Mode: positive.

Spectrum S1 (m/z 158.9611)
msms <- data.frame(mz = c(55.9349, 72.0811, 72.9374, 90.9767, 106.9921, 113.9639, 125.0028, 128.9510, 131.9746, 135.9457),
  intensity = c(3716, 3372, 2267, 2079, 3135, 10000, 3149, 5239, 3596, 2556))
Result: Reads as inorganic or metal-containing ion. Confidence 0.80. tR 2.8 min.

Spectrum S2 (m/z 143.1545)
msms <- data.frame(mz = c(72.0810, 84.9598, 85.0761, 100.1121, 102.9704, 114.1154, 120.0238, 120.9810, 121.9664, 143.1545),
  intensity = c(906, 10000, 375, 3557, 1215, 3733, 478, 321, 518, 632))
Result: Likely formula C8H18N2 ([M+H]+, ion C8H19N2+). Some main peaks are unassigned, so the spectrum may be mixed. tR 2.8 min.

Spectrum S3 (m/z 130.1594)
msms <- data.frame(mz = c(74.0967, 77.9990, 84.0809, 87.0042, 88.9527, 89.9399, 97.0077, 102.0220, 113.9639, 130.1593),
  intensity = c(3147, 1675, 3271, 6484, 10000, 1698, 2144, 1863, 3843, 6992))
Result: Neutral losses: C4H8 to 74.0967. Ion formula probably C8H20N+. A better scan would help confirm this. Some main peaks are unassigned, so the spectrum may be mixed. tR 2.8 min.

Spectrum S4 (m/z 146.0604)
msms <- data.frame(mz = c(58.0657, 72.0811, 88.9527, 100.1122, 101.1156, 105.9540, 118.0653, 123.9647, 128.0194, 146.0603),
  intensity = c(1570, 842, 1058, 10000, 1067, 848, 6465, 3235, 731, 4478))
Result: Neutral losses: CO to 118.0653. The ion is C9H8NO+. Some main peaks are unassigned, so the spectrum may be mixed. tR 3.0 min.

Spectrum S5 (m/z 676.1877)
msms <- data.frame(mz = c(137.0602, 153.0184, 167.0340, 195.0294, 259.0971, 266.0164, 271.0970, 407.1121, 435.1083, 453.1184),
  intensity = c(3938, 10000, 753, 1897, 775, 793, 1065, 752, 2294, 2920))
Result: Ion formula probably C31H34NO16+. Confidence 0.79. tR 2.9 min.
Possible structures for C31H30O16 [M+NH4]+ (probability): COc1cc(C2Oc3cc(C4Oc5cc(OC6OC(C(=O)O)C(O)C(O)C6O)cc(O)c5C(=O)C4O)ccc3OC2CO)ccc1O, p=0.08; COc1cc(C2Oc3cc(C4Oc5cc(O)cc(O)c5C(=O)C4O)ccc3OC2COC2OC(C(=O)O)C(O)C(O)C2O)ccc1O, p=0.06; something else, p=0.86

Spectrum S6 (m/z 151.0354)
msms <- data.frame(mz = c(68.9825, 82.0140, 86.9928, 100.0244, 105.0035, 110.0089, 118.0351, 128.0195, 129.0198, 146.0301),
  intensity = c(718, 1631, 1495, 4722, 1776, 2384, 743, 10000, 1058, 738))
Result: Probably not a sample metabolite as such: magnesium adduct ion, MgC5H7N2O2+. Confidence 0.79. tR 3.1 min.

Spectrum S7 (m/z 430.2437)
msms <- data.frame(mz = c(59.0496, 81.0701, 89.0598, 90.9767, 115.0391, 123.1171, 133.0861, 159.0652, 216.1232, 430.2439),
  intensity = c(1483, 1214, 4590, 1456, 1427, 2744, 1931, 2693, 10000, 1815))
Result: Main product ions: 216.1232 C10H18NO4+, 89.0598 C4H9O2+. [M+H]+ of C21H35NO8; best candidate, uncertain: COC(=O)CCC(=O)OCCN1C(C)(C)CC(OC(=O)CCC(=O)OC)CC1(C)C. Confidence 0.66. tR 2.9 min.
Possible structures for C21H35NO8 [M+H]+ (probability): COC(=O)CCC(=O)OCCN1C(C)(C)CC(OC(=O)CCC(=O)OC)CC1(C)C, p=0.66; something else, p=0.34

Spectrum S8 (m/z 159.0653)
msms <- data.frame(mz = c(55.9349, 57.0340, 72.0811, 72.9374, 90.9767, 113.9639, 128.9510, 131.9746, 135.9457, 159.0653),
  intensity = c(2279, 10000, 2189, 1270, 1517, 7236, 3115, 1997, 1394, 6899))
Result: The ion is C7H11O4+. Some main peaks are unassigned, so the spectrum may be mixed. tR 2.9 min.

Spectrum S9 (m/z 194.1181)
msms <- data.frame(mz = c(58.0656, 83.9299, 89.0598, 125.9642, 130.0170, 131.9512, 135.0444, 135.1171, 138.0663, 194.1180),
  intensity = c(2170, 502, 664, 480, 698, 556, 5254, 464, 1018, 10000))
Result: Neutral losses: C3H9N to 135.0444. Main product ions: 135.0444 C8H7O2+, 58.0656 C3H8N+. Ion formula probably C11H16NO2+. Confidence 0.62. tR 2.7 min.
Possible structures (probability): (3-carboxyphenyl)methyl-trimethylazanium, C[N+](C)(C)Cc1cccc(C(=O)O)c1 as [M]+, p=0.34; (4-carboxyphenyl)methyl-trimethylazanium, C[N+](C)(C)Cc1ccc(C(=O)O)cc1 as [M]+, p=0.12; 1,3-Benzodioxolylbutanamine, CCC(N)Cc1ccc2c(c1)OCO2 as [M+H]+, p=0.05; something else, p=0.49

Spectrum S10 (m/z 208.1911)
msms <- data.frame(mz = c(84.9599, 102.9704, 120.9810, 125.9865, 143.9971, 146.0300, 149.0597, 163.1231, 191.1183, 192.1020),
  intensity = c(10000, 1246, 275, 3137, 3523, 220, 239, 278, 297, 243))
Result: Ion formula probably C10H26NO3+. The call may need more than this one scan. Some main peaks are unassigned, so the spectrum may be mixed. tR 2.8 min.

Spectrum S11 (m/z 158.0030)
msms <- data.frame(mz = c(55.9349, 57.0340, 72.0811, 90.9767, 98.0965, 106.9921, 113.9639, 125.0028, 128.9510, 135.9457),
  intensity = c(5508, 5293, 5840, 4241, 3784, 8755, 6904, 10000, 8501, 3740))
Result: Formula: undetermined. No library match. tR 2.9 min.

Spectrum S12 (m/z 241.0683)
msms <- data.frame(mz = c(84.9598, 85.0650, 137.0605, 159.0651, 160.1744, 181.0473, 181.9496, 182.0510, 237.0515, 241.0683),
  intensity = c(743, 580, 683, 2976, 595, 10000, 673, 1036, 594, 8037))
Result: Neutral losses: C2H4O2 to 181.0473. [M+Na]+ of C9H14O6, probably triacetin, CC(=O)OCC(COC(C)=O)OC(C)=O. Class: Glycerolipids. A better scan would help confirm this. Confidence 0.84. tR 2.9 min.
Possible structures for C9H14O6 [M+Na]+ (probability): triacetin, CC(=O)OCC(COC(C)=O)OC(C)=O, p=0.84; something else, p=0.16

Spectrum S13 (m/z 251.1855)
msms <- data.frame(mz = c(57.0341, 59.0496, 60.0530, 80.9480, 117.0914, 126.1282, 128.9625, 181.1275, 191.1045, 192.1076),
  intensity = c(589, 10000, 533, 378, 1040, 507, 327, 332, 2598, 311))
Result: [M+H]+ of C12H26O5; best candidate, uncertain: Tetrapropylene glycol, CC(O)COC(C)COC(C)COC(C)CO. Confidence 0.52. tR 2.8 min.
Possible structures for C12H26O5 [M+H]+ (probability): Tetrapropylene glycol, CC(O)COC(C)COC(C)COC(C)CO, p=0.52; CC(O)COC(C)COCC(C)OCC(C)O, p=0.05; 1-[2-[2-(2-hydroxypropoxy)propoxy]propoxy]propan-2-ol, CC(O)COCC(C)OCC(C)OCC(C)O, p=0.05; CC(O)COCC(C)OC(C)COCC(C)O, p=0.05; something else, p=0.33

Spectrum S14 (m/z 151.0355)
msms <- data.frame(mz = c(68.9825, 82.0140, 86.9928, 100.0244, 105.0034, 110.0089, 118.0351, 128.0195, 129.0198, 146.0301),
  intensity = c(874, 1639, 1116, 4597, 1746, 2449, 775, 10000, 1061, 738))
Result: Probably not a sample metabolite as such: magnesium adduct ion, MgC5H7N2O2+. Confidence 0.79. tR 2.7 min.

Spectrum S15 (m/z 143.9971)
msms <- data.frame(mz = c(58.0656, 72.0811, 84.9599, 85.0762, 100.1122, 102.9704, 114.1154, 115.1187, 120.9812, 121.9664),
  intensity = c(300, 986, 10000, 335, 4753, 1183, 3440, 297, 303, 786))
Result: Formula: undetermined. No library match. tR 2.8 min.

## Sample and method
Organism: Homo sapiens
Instrument: Q Exactive
Sample metadata: material: serum
Study: U19 T1000 Serum Untargeted Metabolomics
